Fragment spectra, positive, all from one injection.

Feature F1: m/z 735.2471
106.0644 22 C7H8N+
174.0569 31
175.0868 42 C10H11N2O+
191.0848 19
261.1033 15 C5H17N4O8+
279.1153 27
307.1098 62
324.1359 100
325.1400 30
368.1245 23
What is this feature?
Ion formula probably C32H43N6O10S2+. Class: Carboxylic acids and derivatives. Eluted at 1.4 min.
Possible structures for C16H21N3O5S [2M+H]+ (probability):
0.30 CC1(C)SC(C(NC(=O)C(N)c2ccccc2)C(=O)O)NC1C(=O)O
0.70 something else

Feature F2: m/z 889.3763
126.0554 29 C6H8NO2+
138.0551 17 C7H8NO2+
144.0674 17 C9H8N2+•
186.0755 35 C8H12NO4+
204.0873 93 C8H14NO5+
205.0877 16
233.1492 100 C10H21N2O4+
274.0910 50 C11H16NO7+
292.1057 37 C14H16N2O5+•
366.1356 19 C9H24N3O12+
Identity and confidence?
Ion formula probably C35H61N4O22+. Eluted at 1.2 min.

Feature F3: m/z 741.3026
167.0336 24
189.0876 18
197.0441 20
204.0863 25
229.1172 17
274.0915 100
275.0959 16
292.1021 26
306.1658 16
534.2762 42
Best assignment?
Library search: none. Formula candidates: C29H49N4O18+ (95% of fragment height). Eluted at 1.6 min.

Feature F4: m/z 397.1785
148.0757 14 C9H10NO+
176.1066 17 C11H14NO+
190.1239 5
192.1035 5
192.1374 25 C12H18NO+
193.1401 4
204.1026 4
216.1382 21 C14H18NO+ (loss of C5H11NO4S)
234.1480 100 C14H20NO2+ (loss of C5H9NO3S)
235.1514 12
Which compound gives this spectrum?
Ion formula probably C19H29N2O5S+. Eluted at 2.1 min.

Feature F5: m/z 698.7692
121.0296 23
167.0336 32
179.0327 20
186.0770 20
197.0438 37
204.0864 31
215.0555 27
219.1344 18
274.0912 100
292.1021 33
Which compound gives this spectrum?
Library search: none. No formula scored well. Eluted at 1.6 min.

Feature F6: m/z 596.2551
126.0217 31 C2H8NO3S+
208.0637 22 C7H14NO4S+
209.1322 17 C16H17+
227.1424 27 C16H19O+
319.2409 28 C24H31+
337.2518 69 C24H33O+
338.2546 15
462.2659 100
463.2690 31
480.2754 12
Identity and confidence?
Ion formula C26H46NO10S2+; adduct and structure open. Eluted at 2.1 min.

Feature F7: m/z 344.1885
95.0852 6 C7H11+
139.0207 10 C7H7OS+
155.1441 6
222.1842 37 C14H24NO+ (loss of C3H6O3S)
223.1753 7
239.1456 100 C14H23OS+ (loss of C3H7NO3)
240.1486 12
240.1937 7
280.1709 5
284.1690 5
What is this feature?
Ion formula probably C17H30NO4S+. Eluted at 2.5 min.

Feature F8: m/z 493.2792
147.1168 23 C11H15+
159.1162 16 C12H15+
173.1324 17 C13H17+
257.2266 20 C19H29+
271.2045 37 C19H27O+
281.2261 63 C21H29+
282.2289 25
299.2361 100 C21H31O+ (loss of C6H10O7)
300.2403 21
317.2456 24
Best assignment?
Ion formula probably C27H41O8+. Class: Steroids and steroid derivatives. Eluted at 2.3 min.
Possible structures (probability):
0.09 CC(=O)C1CCC2C3CC=C4CC(OC5OC(C(=O)O)C(O)C(O)C5O)CCC4(C)C3CCC12C as [M+H]+ (in silico)
0.03 17alpha-hydroxypregnanolone glucuronide, CC(=O)C1(O)CCC2C3CCC4CC(OC5OC(C(=O)O)C(O)C(O)C5O)CCC4(C)C3CCC21C as [M+H-H2O]+
0.88 something else

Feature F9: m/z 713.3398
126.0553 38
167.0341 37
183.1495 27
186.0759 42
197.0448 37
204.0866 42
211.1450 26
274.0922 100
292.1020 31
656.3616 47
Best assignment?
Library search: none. No formula scored well. Small ions: 126.0553 C6H8NO2+. Eluted at 1.8 min.

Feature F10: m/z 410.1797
156.0784 3
172.0769 6
173.0818 12
186.0905 9 C12H12NO+
188.1062 12 C12H14NO+
189.1110 3
201.1150 100 C13H15NO+•
202.1186 16
216.1374 87 C14H18NO+ (loss of C6H10O7)
217.1400 10
What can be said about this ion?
Ion formula probably C20H28NO8+. A better scan would help confirm this. Eluted at 2.0 min.

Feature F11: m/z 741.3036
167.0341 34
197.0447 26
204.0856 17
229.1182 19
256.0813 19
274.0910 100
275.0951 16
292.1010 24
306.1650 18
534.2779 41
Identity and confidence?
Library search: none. No formula scored well. Eluted at 1.5 min.

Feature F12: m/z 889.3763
126.0554 30 C6H8NO2+
144.0643 20
168.0668 23
186.0742 70 C6H10N4O3+•
204.0867 100 C8H14NO5+
205.0889 18
233.1490 48 C10H21N2O4+
274.0930 69
292.0978 25 C6H18N3O10+
366.1354 35 C9H24N3O12+
Which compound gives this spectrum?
Ion formula probably C35H61N4O22+. Eluted at 1.1 min.

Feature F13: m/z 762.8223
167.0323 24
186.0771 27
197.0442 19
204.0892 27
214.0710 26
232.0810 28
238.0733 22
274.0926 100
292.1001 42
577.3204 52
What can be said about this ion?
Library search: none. No formula scored well. Eluted at 1.3 min.

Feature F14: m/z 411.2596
114.0370 15
116.0716 22
136.0612 62
160.0425 24
162.0414 36 C8H6N2O2+•
171.1508 10
213.1232 100 C10H17N2O3+ (loss of C10H18N2O2)
214.1266 13
225.1239 30 C11H17N2O3+ (loss of C9H18N2O2)
273.1447 11 C12H21N2O5+ (loss of C8H14N2)
Identity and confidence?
Likely CC(C)C(N)C(=O)NC(C(=O)N1CCCC1C(=O)N1CCCC1C(=O)O)C(C)C or a close isomer (C20H34N4O5, [M+H]+). Eluted at 1.7 min.
Possible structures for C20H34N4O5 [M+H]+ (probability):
0.71 CC(C)C(N)C(=O)NC(C(=O)N1CCCC1C(=O)N1CCCC1C(=O)O)C(C)C
0.29 something else

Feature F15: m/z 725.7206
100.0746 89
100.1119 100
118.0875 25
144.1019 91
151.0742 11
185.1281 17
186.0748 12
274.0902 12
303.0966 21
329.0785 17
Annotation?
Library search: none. No formula scored well. Small ions: 144.1019 C7H14NO2+, 100.1119 C6H14N+. Eluted at 1.7 min.

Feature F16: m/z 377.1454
120.0818 12
167.0836 9
172.0880 20 C12H12O+•
200.0799 9
204.1376 12 C13H18NO+ (loss of C4H3N3O5)
216.0784 14 C13H12O3+•
243.0874 100 C12H11N4O2+ (loss of C5H10O4)
244.0878 16
357.1185 8
377.1413 18 C17H21N4O6+ (precursor)
What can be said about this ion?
[M+H]+ of C17H20N4O6; best candidate, uncertain: Riboflavin, Cc1cc2nc3c(=O)[nH]c(=O)nc-3n(CC(O)C(O)C(O)CO)c2cc1C. Class: Pteridines and derivatives. Eluted at 1.9 min.
Possible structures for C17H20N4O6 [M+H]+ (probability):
0.58 Riboflavin, Cc1cc2nc3c(=O)[nH]c(=O)nc-3n(CC(O)C(O)C(O)CO)c2cc1C
0.08 Cc1ccc2c(nc3c(=O)[nH]c(=O)nc-3n2CC(O)C(O)C(O)CO)c1C
0.34 something else

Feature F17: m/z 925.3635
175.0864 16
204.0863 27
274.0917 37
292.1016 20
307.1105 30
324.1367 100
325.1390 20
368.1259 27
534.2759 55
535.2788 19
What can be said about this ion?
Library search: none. No formula scored well. Eluted at 1.6 min.

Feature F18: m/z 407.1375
106.0648 27 C7H8N+
160.0418 8 C6H10NO2S+
163.0869 5 C9H11N2O+
172.0762 4 C11H10NO+
173.0826 9 C9H9N4+
186.0905 14 C12H12NO+
188.1058 16 C12H14NO+
192.0507 5
201.1142 100 C13H15NO+•
216.1372 61 C14H18NO+ (loss of C4H5N3O4S)
Which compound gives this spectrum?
Ion C18H23N4O5S+, likely [M+H]+ of C18H22N4O5S; structure open. A better scan would help confirm this. Eluted at 2.0 min.
Possible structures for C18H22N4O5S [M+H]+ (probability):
0.17 CNC(=O)NC(C(=O)NC1C(=O)N2C1SC(C)(C)C2C(=O)O)c1ccccc1
0.13 CC1(C)SC2C(NC(=O)C(NC(=O)CN)c3ccccc3)C(=O)N2C1C(=O)O
0.70 something else

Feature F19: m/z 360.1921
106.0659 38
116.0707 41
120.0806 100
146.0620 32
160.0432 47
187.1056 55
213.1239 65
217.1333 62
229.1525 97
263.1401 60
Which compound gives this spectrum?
Ion formula probably C19H26N3O4+. A better scan would help confirm this. Eluted at 1.9 min.

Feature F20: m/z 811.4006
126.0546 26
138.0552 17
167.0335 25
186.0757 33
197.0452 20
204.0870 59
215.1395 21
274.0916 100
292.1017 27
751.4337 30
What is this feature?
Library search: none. No formula scored well. Small ions: 138.0552 C7H8NO2+, 126.0546 C6H8NO2+. Eluted at 1.8 min.

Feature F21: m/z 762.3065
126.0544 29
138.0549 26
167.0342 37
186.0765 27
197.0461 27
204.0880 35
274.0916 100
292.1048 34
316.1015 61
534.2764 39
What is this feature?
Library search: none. No formula scored well. Small ions: 138.0549 C7H8NO2+. Eluted at 1.7 min.

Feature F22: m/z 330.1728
139.0208 15 C7H7OS+ (loss of C9H21NO3)
198.1301 5 C11H20NS+ (loss of C5H8O4)
208.1699 46 C13H22NO+ (loss of C3H6O3S)
209.1570 6
224.1455 6 C13H22NS+ (loss of C3H6O4)
225.1301 100 C13H21OS+ (loss of C3H7NO3)
226.1331 14
226.1781 6
228.0475 17
270.1505 7
What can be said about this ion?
Ion formula probably C16H28NO4S+. A better scan would help confirm this. Eluted at 2.4 min.

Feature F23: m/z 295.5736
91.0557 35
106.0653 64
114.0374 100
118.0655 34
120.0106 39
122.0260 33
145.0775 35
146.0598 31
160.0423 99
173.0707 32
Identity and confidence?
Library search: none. No formula scored well. Eluted at 1.7 min.

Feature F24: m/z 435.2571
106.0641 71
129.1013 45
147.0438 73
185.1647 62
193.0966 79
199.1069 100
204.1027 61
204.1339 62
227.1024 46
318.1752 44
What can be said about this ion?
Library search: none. No formula scored well. Eluted at 1.9 min.

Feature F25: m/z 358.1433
84.0434 5 C4H6NO+
104.0520 12 C4H10NS+
116.0705 57 C5H10NO2+
117.0742 3
122.0605 17 C7H8NO+
139.0852 4
167.0816 100 C8H11N2O2+ (loss of C7H13NO3S)
168.0849 6
195.0773 7
215.0849 4 C9H15N2O2S+ (loss of C6H9NO3)
Best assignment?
Ion C15H24N3O5S+, likely [M+H]+ of C15H23N3O5S; structure open. Eluted at 1.9 min.
Possible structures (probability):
0.20 CSCCC(NC(=O)C1CCC(=O)N1)C(=O)N1CCCC1C(=O)O as [M+H]+ (in silico)
0.04 Glu-Met-Pro, CSCCC(NC(=O)C(N)CCC(=O)O)C(=O)N1CCCC1C(=O)O as [M+H-H2O]+
0.76 something else

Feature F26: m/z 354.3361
95.0861 2 C7H11+
98.0960 1
133.1061 2
137.1302 2
147.1197 2
198.1868 2
200.2010 38 C12H26NO+ (loss of C10H18O)
201.2043 6
202.2134 2
354.3355 100 C22H44NO2+ (precursor)
Which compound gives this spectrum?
Ion C22H44NO2+, likely [M+H]+ of C22H43NO2; structure open. A better scan would help confirm this. Eluted at 2.5 min.

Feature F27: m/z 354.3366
109.1004 3 C8H13+
121.1001 3 C9H13+
135.0856 2
147.1133 5
177.1296 3
198.1848 3 C12H24NO+ (loss of C10H20O)
200.2004 24 C12H26NO+ (loss of C10H18O)
201.2084 3
215.1804 3
354.3356 100 C22H44NO2+ (precursor)
What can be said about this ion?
Ion formula probably C22H44NO2+. Eluted at 2.5 min.

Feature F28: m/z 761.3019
241.1337 3
299.1386 100 C17H19N2O3+
300.1424 17
457.1589 3
475.1689 38 C23H27N2O9+
476.1735 12
What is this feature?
[M+H]+ of C39H44N4O12; a weak lead is Bilirubin glucuronide, C=CC1=C(C)C(=Cc2[nH]c(Cc3[nH]c(C=C4NC(=O)C(C)=C4C=C)c(C)c3CCC(=O)O)c(CCC(=O)OC3OC(C(=O)O)C(O)C(O)C3O)c2C)NC1=O or something close to it. Eluted at 2.8 min.
Possible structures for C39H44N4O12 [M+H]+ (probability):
0.23 Bilirubin glucuronide, C=CC1=C(C)C(=Cc2[nH]c(Cc3[nH]c(C=C4NC(=O)C(C)=C4C=C)c(C)c3CCC(=O)O)c(CCC(=O)OC3OC(C(=O)O)C(O)C(O)C3O)c2C)NC1=O
0.21 mono(glucosyluronic acid)bilirubin, C=CC1=C(C)C(=Cc2[nH]c(Cc3[nH]c(C=C4NC(=O)C(C)=C4C=C)c(C)c3CCC(=O)OC3OC(C(=O)O)C(O)C(O)C3O)c(CCC(=O)O)c2C)NC1=O
0.03 C=CC1=C(C)C(=Cc2[nH]c(Cc3[nH]c(C=C4NC(=O)C(C)=C4C=C)c(C)c3CCC(=O)O)c(CCC(=O)OC3C(O)C(O)OC(C(=O)O)C3O)c2C)NC1=O
0.03 C=CC1=C(C)C(=Cc2[nH]c(Cc3[nH]c(C=C4NC(=O)C(C)=C4C=C)c(C)c3CCC(=O)O)c(CCC(=O)OC3C(O)OC(C(=O)O)C(O)C3O)c2C)NC1=O
0.50 something else

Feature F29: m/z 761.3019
241.1328 16 C15H17N2O+
293.2107 2
299.1385 78 C17H19N2O3+
300.1408 19
301.1511 3
457.1609 8 C23H25N2O8+
458.1589 2
475.1693 100 C23H27N2O9+
476.1726 32
477.1780 9
Identity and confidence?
[M+H]+ of C39H44N4O12; a weak lead is C=CC1=C(C)C(=Cc2[nH]c(Cc3[nH]c(C=C4NC(=O)C(C)=C4C=C)c(C)c3CCC(=O)O)c(CCC(=O)OC3C(O)OC(C(=O)O)C(O)C3O)c2C)NC1=O or something close to it. Class: Tetrapyrroles and derivatives. Eluted at 2.8 min.
Possible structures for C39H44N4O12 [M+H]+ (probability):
0.22 Bilirubin glucuronide, C=CC1=C(C)C(=Cc2[nH]c(Cc3[nH]c(C=C4NC(=O)C(C)=C4C=C)c(C)c3CCC(=O)O)c(CCC(=O)OC3OC(C(=O)O)C(O)C(O)C3O)c2C)NC1=O
0.13 mono(glucosyluronic acid)bilirubin, C=CC1=C(C)C(=Cc2[nH]c(Cc3[nH]c(C=C4NC(=O)C(C)=C4C=C)c(C)c3CCC(=O)OC3OC(C(=O)O)C(O)C(O)C3O)c(CCC(=O)O)c2C)NC1=O
0.12 C=CC1=C(C)C(=Cc2[nH]c(Cc3[nH]c(C=C4NC(=O)C(C)=C4C=C)c(C)c3CCC(=O)O)c(CCC(=O)OC3C(O)OC(C(=O)O)C(O)C3O)c2C)NC1=O
0.04 C=CC1=C(C)C(=Cc2[nH]c(Cc3[nH]c(C=C4NC(=O)C(C)=C4C=C)c(C)c3CCC(=O)OC3C(O)C(O)OC(C(=O)O)C3O)c(CCC(=O)O)c2C)NC1=O
0.03 C=CC1=C(C)C(=Cc2[nH]c(Cc3[nH]c(C=C4NC(=O)C(C)=C4C=C)c(C)c3CCC(=O)O)c(CCC(=O)OC3C(O)C(O)OC(C(=O)O)C3O)c2C)NC1=O
0.46 something else

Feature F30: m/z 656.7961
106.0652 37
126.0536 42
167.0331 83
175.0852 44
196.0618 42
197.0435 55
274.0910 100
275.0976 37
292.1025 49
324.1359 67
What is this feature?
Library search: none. No formula scored well. Small ions: 106.0652 C7H8N+. Eluted at 1.6 min.

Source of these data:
Organism or sample type: Mus musculus
Acquired on: impact
Genotype: ApoE knockout
Material: feces
Dataset: ApoE-Knockout Mice Hypoxia Antibiotics
Tags: Fecal, Mouse, Hypoxia
